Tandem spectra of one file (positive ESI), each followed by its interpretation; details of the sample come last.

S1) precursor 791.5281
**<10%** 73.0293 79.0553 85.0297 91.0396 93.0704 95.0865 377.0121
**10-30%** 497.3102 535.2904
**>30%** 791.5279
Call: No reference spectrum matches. Formula: undetermined. Fragments with one fitting formula: 95.0865 C7H11+, 93.0704 C7H9+, 91.0396 C3H7O3+, 85.0297 C4H5O2+, 79.0553 C6H7+, 73.0293 C3H5O2+. RT = 7.0 min

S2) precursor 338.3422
**10-30%** 57.0709 [C4H9+] 71.0866 [C5H11+] 81.0707 [C6H9+] 83.0863 [C6H11+] 95.0863 [C7H11+] 97.1019 [C7H13+] 303.3050 [C22H39+ (H2O + NH3 lost)] 321.3157 [C22H41O+ (NH3 lost)]
**>30%** 69.0708 [C5H9+] 338.3421 [precursor]
Call: C22H44NO+; most likely C22H43NO as [M+H]+. No structure assigned. RT = 6.9 min

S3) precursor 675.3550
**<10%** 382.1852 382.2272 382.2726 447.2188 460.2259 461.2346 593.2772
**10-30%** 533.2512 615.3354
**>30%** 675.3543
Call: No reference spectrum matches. Formula: undetermined. Mass differences fit C2H4O2 to 615.3354. RT = 7.1 min

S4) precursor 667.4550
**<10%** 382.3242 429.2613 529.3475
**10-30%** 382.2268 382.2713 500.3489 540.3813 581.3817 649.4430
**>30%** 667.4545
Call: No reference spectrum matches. Formula: undetermined. Mass differences fit H2O to 649.4430. RT = 6.9 min

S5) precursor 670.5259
**<10%** 95.0863 [C7H11+] 200.1062 [C13H14NO+] 382.3115
**10-30%** 137.0603 [C8H9O2+] 313.2741 [C19H37O3+] 351.2180 [C20H31O5+] 382.2184 382.2629
**>30%** 277.1805 [C17H25O3+] 589.4467 [C36H61O6+ (C2H11NO2 lost)]
Call: C38H72NO8+; most likely C38H68O8 as [M+NH4]+. No structure assigned. A better scan would help confirm this. RT = 6.9 min.
Possible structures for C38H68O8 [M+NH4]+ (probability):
- CCCCCCCCCCCCC(O)C1CCC(C(O)CCC2CC(CCCCCC(O)CC3=CC(C)OC3=O)OC(C)(C)O2)O1 (7%)
- CCCCCCCCCCCCC(O)C1CCC(C(O)CCCC2OC(C)(C)OC2CCCCCC(O)CC2=CC(C)OC2=O)O1 (5%)
- none of these (88%)

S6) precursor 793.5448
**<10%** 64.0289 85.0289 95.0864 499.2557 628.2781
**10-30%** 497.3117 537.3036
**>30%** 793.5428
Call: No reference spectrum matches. Formula: undetermined. Fragments with one fitting formula: 95.0864 C7H11+, 85.0289 C4H5O2+. RT = 7.2 min

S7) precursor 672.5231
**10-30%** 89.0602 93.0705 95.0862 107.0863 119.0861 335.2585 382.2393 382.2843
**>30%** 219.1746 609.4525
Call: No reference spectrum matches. Formula: undetermined. Fragments with one fitting formula: 119.0861 C9H11+, 107.0863 C8H11+, 95.0862 C7H11+, 93.0705 C7H9+, 89.0602 C4H9O2+. RT = 7.0 min

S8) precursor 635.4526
**<10%** 117.0339 [C8H5O+] 149.0598
**10-30%** 617.4414 [C37H61O7+ (H2O lost)]
**>30%** 145.0286 [C9H5O2+] 177.0549 [C10H9O3+]
Call: [M+H]+ of C37H62O8; a weak lead is COc1cc(C=CC(=O)OCCCCCCCCCCCCCCCCCCCCCCCC(=O)OCC(O)CO)ccc1O or something close to it. Likely class: Cinnamic acids and derivatives. RT = 7.0 min.
Possible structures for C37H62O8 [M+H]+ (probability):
- COc1cc(C=CC(=O)OCCCCCCCCCCCCCCCCCCCCCCCC(=O)OCC(O)CO)ccc1O (24%)
- COc1cc(C=CC(=O)OCC(O)COC(=O)CCCCCCCCCCCCCCCCCCCCCCCO)ccc1O (in silico) (3%)
- none of these (73%)

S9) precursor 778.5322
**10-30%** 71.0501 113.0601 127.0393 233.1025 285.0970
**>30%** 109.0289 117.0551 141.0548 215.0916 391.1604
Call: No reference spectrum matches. Formula: undetermined. Fragments with one fitting formula: 117.0551 C5H9O3+, 71.0501 C4H7O+. RT = 7.0 min

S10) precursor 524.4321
**10-30%** 69.0708 [C5H9+] 81.0707 [C6H9+] 95.0863 [C7H11+] 101.0603 [C5H9O2+]
**>30%** 57.0709 [C4H9+] 71.0865 [C5H11+] 85.1020 [C6H13+] 127.0757 [C7H11O2+] 129.0549 [C6H9O3+] 479.3737 [C29H51O5+ (C2H7N lost)]
Call: Ion formula probably C31H58NO5+. RT = 7.0 min

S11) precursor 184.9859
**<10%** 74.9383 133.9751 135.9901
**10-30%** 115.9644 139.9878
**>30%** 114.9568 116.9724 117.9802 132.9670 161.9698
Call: Reads as inorganic or metal-containing ion. RT = 6.9 min

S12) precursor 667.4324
**<10%** 241.0976 269.0921 295.1089 [C17H20KO2+] 313.1187 [C17H22KO3+]
**10-30%** 255.1131 311.1028 [C17H20KO3+]
**>30%** 283.1078 329.1135 [C17H22KO4+] 357.1085 [C18H22KO5+] 389.1348 [C19H26KO6+]
Call: Ion formula probably C39H64KO6+. RT = 7.0 min

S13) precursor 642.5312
**10-30%** 93.0704 [C7H9+]
**>30%** 67.0552 [C5H7+] 71.0864 [C5H11+] 81.0707 [C6H9+] 85.1020 [C6H13+] 95.0861 [C7H11+] 109.1017 [C8H13+] 313.2747 [C19H37O3+] 467.3719 [C28H51O5+] 507.4054
Call: Ion formula probably C37H72NO7+. This ion alone may not settle the call. RT = 7.3 min

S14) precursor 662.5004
**>30%** 67.0552 [C5H7+] 79.0551 [C6H7+] 81.0706 [C6H9+] 93.0706 [C7H9+] 95.0863 [C7H11+] 105.0706 [C8H9+] 107.0862 [C8H11+] 119.0860 [C9H11+] 133.1014 [C10H13+] 529.3899 [C33H53O5+]
Call: Ion formula probably C39H68NO7+. RT = 6.9 min

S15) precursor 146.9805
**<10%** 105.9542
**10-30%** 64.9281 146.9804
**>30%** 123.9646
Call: Probably not a sample metabolite as such: magnesium adduct ion, MgC2H4N2O2Cl+. RT = 6.8 min

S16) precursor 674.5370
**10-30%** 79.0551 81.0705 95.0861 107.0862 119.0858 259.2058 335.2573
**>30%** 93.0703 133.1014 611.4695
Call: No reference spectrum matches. Formula: undetermined. Fragments with one fitting formula: 133.1014 C10H13+, 119.0858 C9H11+, 107.0862 C8H11+, 95.0861 C7H11+, 93.0703 C7H9+, 81.0705 C6H9+, 79.0551 C6H7+. RT = 7.0 min

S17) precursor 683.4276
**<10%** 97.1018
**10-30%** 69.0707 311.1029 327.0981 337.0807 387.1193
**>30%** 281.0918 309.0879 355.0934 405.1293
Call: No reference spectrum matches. Formula: undetermined. Fragments with one fitting formula: 97.1018 C7H13+, 69.0707 C5H9+. RT = 7.1 min

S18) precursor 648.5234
**>30%** 67.0552 [C5H7+] 81.0707 [C6H9+] 93.0705 [C7H9+] 95.0862 [C7H11+] 105.0705 [C8H9+] 119.0861 [C9H11+] 133.1015 [C10H13+] 259.2057 [C18H27O+] 337.2743 [C21H37O3+] 613.4833 [C39H65O5+ (H2O + NH3 lost)]
Call: Ion formula probably C39H70NO6+. RT = 7.1 min

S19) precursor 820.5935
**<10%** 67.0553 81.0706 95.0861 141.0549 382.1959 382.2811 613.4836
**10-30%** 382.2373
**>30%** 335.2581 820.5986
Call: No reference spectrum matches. Formula: undetermined. Fragments with one fitting formula: 95.0861 C7H11+, 81.0706 C6H9+, 67.0553 C5H7+. RT = 7.2 min

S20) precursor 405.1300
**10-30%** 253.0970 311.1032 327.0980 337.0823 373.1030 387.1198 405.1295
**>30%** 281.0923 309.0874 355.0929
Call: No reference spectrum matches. Ranked ion formulas (unconfirmed): C19H21N2O8+ (score 0.55, explains 100%). Top candidate: [M+H]+ of C19H20N2O8. If C19H21N2O8+: assigned ions: 387.1198 C19H19N2O7+, 373.1030 C18H17N2O7+, 355.0929 C18H15N2O6+, 337.0823 C18H13N2O5+, 327.0980 C17H15N2O5+, 311.1032 C17H15N2O4+, 309.0874 C17H13N2O4+, 281.0923 C16H13N2O3+, 253.0970 C15H13N2O2+. Mass differences fit H2O to 387.1198, CH4O to 373.1030. RT = 6.9 min

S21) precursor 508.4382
**<10%** 69.0707 [C5H9+] 85.1019 [C6H13+] 347.3311 [C24H43O+] 417.3719 [C28H49O2+ (C3H9NO2 lost)]
**10-30%** 57.0709 [C4H9+] 71.0864 [C5H11+] 127.0757 [C7H11O2+] 445.3679 [C29H49O3+ (C2H9NO lost)]
**>30%** 139.0755 [C8H11O2+] 463.3787 [C29H51O4+ (C2H7N lost)]
Call: Ion formula probably C31H58NO4+. RT = 7.0 min

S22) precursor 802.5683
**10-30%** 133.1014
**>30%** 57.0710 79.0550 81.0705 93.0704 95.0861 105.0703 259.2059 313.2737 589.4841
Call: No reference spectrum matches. Formula: undetermined. Fragments with one fitting formula: 133.1014 C10H13+, 105.0703 C8H9+, 95.0861 C7H11+, 93.0704 C7H9+, 81.0705 C6H9+, 79.0550 C6H7+, 57.0710 C4H9+. RT = 7.0 min

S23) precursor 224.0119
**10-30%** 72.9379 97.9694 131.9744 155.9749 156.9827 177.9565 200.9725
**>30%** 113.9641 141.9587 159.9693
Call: Reads as inorganic or metal-containing ion. RT = 6.7 min

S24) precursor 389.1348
**<10%** 339.0975 [C18H15N2O5+ (CH6O2 lost)]
**10-30%** 227.0821 [C13H11N2O2+] 241.0971 [C14H13N2O2+] 295.1078 [C17H15N2O3+ (C2H6O4 lost)]
**>30%** 255.1132 [C15H15N2O2+] 283.1075 [C16H15N2O3+] 311.1025 [C17H15N2O4+ (C2H6O3 lost)] 329.1134 [C17H17N2O5+ (C2H4O2 lost)] 357.1081 [C18H17N2O6+ (CH4O lost)] 389.1346 [precursor]
Call: C19H21N2O7+; most likely C19H20N2O7 as [M+H]+. No structure assigned. RT = 7.0 min

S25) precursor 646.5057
**>30%** 67.0552 [C5H7+] 81.0707 [C6H9+] 91.0550 [C7H7+] 93.0706 [C7H9+] 95.0862 [C7H11+] 119.0860 [C9H11+] 133.1016 [C10H13+] 259.2062 [C18H27O+] 335.2582 [C21H35O3+] 611.4676 [C39H63O5+ (H2O + NH3 lost)]
Call: Ion formula probably C39H68NO6+. RT = 7.0 min

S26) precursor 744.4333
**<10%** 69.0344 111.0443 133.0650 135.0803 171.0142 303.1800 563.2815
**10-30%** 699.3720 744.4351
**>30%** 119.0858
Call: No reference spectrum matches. Ranked ion formulas (unconfirmed): C34H66NO16+ (score 0.13, explains 95%). Fragments with one fitting formula: 119.0858 C9H11+. RT = 6.8 min

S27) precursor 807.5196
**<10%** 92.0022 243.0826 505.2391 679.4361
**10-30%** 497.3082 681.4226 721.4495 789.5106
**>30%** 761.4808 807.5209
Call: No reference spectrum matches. Formula: undetermined. Mass differences fit H2O to 789.5106, C2H6O to 761.4808. RT = 7.0 min

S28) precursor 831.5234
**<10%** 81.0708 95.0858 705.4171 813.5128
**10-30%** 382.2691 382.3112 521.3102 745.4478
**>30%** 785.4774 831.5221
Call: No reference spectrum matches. Formula: undetermined. Mass differences fit H2O to 813.5128. Fragments with one fitting formula: 95.0858 C7H11+, 81.0708 C6H9+. RT = 6.7 min

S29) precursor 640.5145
**10-30%** 57.0709 [C4H9+] 493.3910 [C30H53O5+]
**>30%** 67.0552 [C5H7+] 81.0708 [C6H9+] 93.0706 [C7H9+] 95.0862 [C7H11+] 313.2738 [C19H37O3+] 507.4044 [C31H55O5+] 587.4659 [C37H63O5+ (2 H2O + NH3 lost)] 599.4296
Call: C37H70NO7+; most likely C37H66O7 as [M+NH4]+. No structure assigned. RT = 7.2 min

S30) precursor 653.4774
**<10%** 146.0324 382.2151 [C22H31NaO4+•] 382.2602 541.9136 613.6444
**10-30%** 145.0290 [C9H5O2+] 178.0582 618.4487
**>30%** 177.0549 [C10H9O3+] 653.4773 [precursor]
Call: Ion formula probably C39H66NaO6+. RT = 7.1 min

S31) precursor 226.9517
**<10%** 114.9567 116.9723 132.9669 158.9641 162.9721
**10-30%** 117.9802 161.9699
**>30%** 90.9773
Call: Reads as inorganic or metal-containing ion. RT = 6.7 min

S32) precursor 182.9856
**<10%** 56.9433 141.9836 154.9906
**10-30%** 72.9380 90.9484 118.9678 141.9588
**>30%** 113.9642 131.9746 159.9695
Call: Reads as inorganic or metal-containing ion. RT = 6.9 min

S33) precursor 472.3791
**10-30%** 69.0708 [C5H9+] 177.0908 [C11H13O2+] 178.0867 [C10H12NO2+] 189.0905 [C12H13O2+] 217.1213 [C14H17O2+]
**>30%** 165.0912 [C10H13O2+] 203.1069 [C13H15O2+] 427.3575 [C29H47O2+ (CH3NO lost)] 444.3836 [C29H50NO2+ (CO lost)] 472.3787 [precursor]
Call: Ion formula probably C30H50NO3+. RT = 6.8 min

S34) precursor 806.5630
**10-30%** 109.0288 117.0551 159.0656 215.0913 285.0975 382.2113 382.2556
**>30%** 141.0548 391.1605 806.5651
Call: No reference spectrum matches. Formula: undetermined. Fragments with one fitting formula: 117.0551 C5H9O3+. RT = 7.0 min

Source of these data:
Source: Globba schomburgkii
Instrument: Q Exactive
Preparation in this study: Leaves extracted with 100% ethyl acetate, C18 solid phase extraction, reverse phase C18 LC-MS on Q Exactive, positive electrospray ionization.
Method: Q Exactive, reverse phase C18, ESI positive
Extract: ethyl acetate (100%)
Material: leaves
Project: sdiv ecometabolomics toydataset
Keywords: ecometabolomics
MassIVE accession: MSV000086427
